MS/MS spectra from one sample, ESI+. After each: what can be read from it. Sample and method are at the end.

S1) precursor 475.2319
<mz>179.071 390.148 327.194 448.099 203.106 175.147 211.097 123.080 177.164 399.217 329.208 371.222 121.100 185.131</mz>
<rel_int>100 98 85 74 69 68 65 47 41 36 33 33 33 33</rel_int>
<label>"" "" "C21H27O3+" "" "C13H15O2+" "C13H19+" "" "C8H11O+" "" "C24H31O5+ (loss of C2H4O3)" "" "C23H31O4+" "C9H13+" "C14H17+"</label>
Call: Ion formula probably C26H35O8+. RT = 254 s

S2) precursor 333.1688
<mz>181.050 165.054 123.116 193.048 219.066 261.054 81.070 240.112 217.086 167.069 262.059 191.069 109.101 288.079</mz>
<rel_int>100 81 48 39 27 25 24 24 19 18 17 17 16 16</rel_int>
<label>"C9H9O4+" "C9H9O3+" "C9H15+" "C10H9O4+" "" "" "C6H9+" "" "C13H13O3+" "C9H11O3+" "" "C11H11O3+" "C8H13+" ""</label>
Call: Ion formula probably C19H25O5+. RT = 254 s.
Chance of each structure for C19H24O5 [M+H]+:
Neocosmosin A, COc1cc(O)c2c(c1)CC(=O)CCCCC=CCC(C)OC2=O (19%)
other (81%)

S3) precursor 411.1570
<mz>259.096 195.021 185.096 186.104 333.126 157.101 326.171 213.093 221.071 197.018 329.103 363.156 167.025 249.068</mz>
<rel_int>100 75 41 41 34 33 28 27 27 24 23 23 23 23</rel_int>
<label>"C15H15O4+" "C10H8ClO2+" "C13H13O+" "" "" "C12H13+" "C17H26O6+•" "" "C13H14ClO+" "" "" "" "C9H8ClO+" ""</label>
Call: Ion formula probably C21H28ClO6+. This ion alone may not settle the call. RT = 243 s

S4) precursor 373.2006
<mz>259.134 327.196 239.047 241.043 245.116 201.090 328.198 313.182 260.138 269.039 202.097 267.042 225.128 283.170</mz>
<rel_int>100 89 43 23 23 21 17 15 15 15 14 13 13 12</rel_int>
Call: C22H29O5+; most likely C22H28O5 as [M+H]+. No structure assigned. RT = 230 s

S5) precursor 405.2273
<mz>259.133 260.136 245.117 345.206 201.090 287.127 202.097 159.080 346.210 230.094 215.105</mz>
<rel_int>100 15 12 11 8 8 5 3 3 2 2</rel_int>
<label>"C16H19O3+" "" "C15H17O3+" "" "C13H13O2+" "C17H19O4+" "" "" "" "" ""</label>
Call: Ion formula probably C23H33O6+. RT = 231 s

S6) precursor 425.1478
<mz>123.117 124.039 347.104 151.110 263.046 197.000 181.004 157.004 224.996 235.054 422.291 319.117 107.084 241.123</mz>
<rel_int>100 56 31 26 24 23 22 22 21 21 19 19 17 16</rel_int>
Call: By mass alone: 124.039 C6H6NO2+, 123.117 C9H15+. RT = 237 s

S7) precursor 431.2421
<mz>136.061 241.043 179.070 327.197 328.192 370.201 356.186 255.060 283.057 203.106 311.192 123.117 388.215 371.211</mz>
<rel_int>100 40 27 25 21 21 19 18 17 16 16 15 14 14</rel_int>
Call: By mass alone: 123.117 C9H15+. RT = 230 s

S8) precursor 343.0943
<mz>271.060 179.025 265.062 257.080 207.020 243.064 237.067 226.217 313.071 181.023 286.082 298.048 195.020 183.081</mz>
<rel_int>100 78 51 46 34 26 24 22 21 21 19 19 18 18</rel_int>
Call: Likely metal adduct ion. RT = 243 s

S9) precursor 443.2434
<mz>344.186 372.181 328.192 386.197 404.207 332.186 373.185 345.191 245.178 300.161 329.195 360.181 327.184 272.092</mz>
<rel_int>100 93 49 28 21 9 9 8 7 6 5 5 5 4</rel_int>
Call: Ion formula probably C26H35O6+. This ion alone may not settle the call. Some main peaks are unassigned, so the spectrum may be mixed. RT = 221 s

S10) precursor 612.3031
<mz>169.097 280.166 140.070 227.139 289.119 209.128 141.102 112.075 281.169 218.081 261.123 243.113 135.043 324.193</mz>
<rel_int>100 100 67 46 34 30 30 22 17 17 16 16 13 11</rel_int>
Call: By mass alone: 169.097 C8H13N2O2+, 141.102 C7H13N2O+, 140.070 C7H10NO2+, 112.075 C6H10NO+. RT = 219 s

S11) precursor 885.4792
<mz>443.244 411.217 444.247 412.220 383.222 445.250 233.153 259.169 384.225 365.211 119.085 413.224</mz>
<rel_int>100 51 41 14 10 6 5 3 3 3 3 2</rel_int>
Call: Ion formula C52H69O12+; adduct and structure open. RT = 257 s

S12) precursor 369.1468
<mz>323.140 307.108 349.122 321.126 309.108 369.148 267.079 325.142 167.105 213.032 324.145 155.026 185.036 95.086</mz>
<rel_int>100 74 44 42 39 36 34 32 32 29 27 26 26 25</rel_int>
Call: Mass differences fit CH2O2 to 323.140. RT = 218 s

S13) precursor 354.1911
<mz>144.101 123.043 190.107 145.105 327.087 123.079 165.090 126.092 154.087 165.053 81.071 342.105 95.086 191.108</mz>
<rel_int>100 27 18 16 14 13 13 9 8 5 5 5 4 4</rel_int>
<label>"C7H14NO2+" "C7H7O2+" "C8H16NO4+" "" "" "C8H11O+" "C10H13O2+" "" "" "" "" "" "" ""</label>
Call: C18H28NO6+; most likely C18H27NO6 as [M+H]+. No structure assigned. RT = 251 s.
Chance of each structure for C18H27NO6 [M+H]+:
COc1cc(C2(C)OCC(CN3CCOCC3)O2)cc(OC)c1OC (43%)
other (57%)

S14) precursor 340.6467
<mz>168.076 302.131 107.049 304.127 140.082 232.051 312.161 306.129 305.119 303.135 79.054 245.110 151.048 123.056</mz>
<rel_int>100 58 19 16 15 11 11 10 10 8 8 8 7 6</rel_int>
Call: By mass alone: 79.054 C6H7+. RT = 228 s

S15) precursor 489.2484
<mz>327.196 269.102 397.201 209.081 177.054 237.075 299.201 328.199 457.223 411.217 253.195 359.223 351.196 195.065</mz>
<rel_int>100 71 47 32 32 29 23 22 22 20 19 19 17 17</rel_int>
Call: Mass differences fit C6H10O5 to 327.196. RT = 260 s

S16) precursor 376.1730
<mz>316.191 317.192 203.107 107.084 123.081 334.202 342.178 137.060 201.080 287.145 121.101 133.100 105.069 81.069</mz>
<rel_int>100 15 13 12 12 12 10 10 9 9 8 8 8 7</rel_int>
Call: Ion formula probably C18H27NNaO6+. This ion alone may not settle the call. RT = 251 s

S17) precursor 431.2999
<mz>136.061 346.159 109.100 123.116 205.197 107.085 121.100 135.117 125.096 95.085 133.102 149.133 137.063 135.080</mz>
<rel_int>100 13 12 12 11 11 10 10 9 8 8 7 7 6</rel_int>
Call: By mass alone: 136.061 C5H6N5+, 135.117 C10H15+, 135.080 C9H11O+, 125.096 C8H13O+, 123.116 C9H15+, 121.100 C9H13+, 109.100 C8H13+, 107.085 C8H11+, 95.085 C7H11+. RT = 246 s

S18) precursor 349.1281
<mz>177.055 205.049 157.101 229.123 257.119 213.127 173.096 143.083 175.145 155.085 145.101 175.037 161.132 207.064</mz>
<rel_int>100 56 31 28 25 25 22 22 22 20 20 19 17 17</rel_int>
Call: Ion formula probably C18H21O7+. RT = 235 s

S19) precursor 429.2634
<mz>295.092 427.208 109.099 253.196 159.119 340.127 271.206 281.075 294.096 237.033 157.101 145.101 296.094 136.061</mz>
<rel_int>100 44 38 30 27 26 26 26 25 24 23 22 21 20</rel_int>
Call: Ion formula probably C26H37O5+. Some main peaks are unassigned, so the spectrum may be mixed. RT = 227 s

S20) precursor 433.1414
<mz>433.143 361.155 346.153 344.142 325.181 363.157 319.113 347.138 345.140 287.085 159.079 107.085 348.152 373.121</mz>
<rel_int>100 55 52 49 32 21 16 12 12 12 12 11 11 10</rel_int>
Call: Mass differences fit C3H2O3 to 347.138. By mass alone: 107.085 C8H11+. RT = 258 s

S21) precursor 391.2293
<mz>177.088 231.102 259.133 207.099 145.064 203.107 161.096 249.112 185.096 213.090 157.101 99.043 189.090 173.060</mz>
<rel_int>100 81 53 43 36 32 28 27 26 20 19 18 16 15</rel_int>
<label>"C7H9N6+" "" "" "" "C10H9O+" "" "C11H13O+" "" "" "" "" "C5H7O2+" "" "C11H9O2+"</label>
Call: [M+H]+ of C15H30N6O6; best candidate, uncertain: Hexa(methoxymethyl)melamine, COCN(COC)c1nc(N(COC)COC)nc(N(COC)COC)n1. A better scan would help confirm this. RT = 223 s.
Chance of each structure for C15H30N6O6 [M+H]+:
Hexa(methoxymethyl)melamine, COCN(COC)c1nc(N(COC)COC)nc(N(COC)COC)n1 (62%)
other (38%)

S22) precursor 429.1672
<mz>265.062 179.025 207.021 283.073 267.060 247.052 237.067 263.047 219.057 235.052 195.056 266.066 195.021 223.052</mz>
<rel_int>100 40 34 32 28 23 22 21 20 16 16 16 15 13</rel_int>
<label>"C14H14ClO3+" "C10H8ClO+" "C11H8ClO2+" "C14H16ClO4+" "" "" "C13H14ClO2+" "" "C13H12ClO+" "C13H12ClO2+" "C11H12ClO+" "" "C10H8ClO2+" "C12H12ClO2+"</label>
Call: Ion formula probably C21H30ClO7+. RT = 241 s

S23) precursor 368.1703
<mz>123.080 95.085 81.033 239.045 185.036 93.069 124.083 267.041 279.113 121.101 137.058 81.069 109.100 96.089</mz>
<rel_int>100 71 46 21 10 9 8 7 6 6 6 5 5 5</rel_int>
<label>"C8H11O+" "C7H11+" "C5H5O+" "" "" "C7H9+" "" "" "" "C9H13+" "C8H9O2+" "C6H9+" "C8H13+" ""</label>
Call: Ion formula probably C18H26NO7+. RT = 230 s

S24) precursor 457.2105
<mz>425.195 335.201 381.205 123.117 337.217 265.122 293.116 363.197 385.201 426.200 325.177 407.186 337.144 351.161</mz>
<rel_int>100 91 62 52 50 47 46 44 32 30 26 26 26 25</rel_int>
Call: By mass alone: 123.117 C9H15+. RT = 239 s

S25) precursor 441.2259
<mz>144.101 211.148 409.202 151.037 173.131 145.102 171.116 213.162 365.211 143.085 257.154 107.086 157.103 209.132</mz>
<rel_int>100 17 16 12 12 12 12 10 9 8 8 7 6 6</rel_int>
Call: By mass alone: 171.116 C13H15+, 143.085 C11H11+, 107.086 C8H11+. RT = 252 s

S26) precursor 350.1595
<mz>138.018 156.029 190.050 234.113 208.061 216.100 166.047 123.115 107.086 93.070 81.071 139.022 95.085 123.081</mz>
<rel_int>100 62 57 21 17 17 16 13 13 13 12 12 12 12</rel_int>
<label>"C6H4NO3+" "C6H6NO4+" "C10H8NO3+" "" "" "C13H14NO2+" "" "" "C8H11+" "C7H9+" "C6H9+" "" "C7H11+" "C8H11O+"</label>
Call: C18H24NO6+; most likely C18H23NO6 as [M+H]+. No structure assigned. RT = 254 s

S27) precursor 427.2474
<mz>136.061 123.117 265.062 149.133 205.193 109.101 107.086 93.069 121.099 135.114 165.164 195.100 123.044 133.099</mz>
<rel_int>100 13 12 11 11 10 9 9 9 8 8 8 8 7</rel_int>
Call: Ion formula probably C26H35O5+. Some main peaks are unassigned, so the spectrum may be mixed. RT = 245 s

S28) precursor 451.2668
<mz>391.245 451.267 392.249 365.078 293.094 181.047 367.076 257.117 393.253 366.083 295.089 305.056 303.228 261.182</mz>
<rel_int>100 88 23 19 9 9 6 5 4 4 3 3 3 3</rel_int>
<label>"" "precursor" "" "" "" "C7H10NaO4+" "" "" "" "" "" "" "" ""</label>
Call: C23H40NaO7+; most likely C23H40O7 as [M+Na]+. No structure assigned. RT = 250 s

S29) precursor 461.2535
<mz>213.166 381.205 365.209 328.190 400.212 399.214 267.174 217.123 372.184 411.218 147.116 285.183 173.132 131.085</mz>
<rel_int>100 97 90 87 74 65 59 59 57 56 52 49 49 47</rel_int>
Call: Ion formula probably C26H37O7+. RT = 225 s

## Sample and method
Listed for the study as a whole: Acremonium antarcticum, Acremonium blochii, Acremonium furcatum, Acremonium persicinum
Mass spectrometer: impact HD
Preparation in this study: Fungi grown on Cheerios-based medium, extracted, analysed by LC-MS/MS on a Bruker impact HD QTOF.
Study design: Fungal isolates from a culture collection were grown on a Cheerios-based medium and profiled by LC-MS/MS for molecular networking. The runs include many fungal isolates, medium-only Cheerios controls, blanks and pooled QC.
Sample metadata: medium: Cheerios-based medium; method: LC-MS/MS, Bruker impact HD
Project: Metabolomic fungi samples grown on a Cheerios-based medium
Keywords: Metabolomic, fungi, Microbes, Cheerios
MassIVE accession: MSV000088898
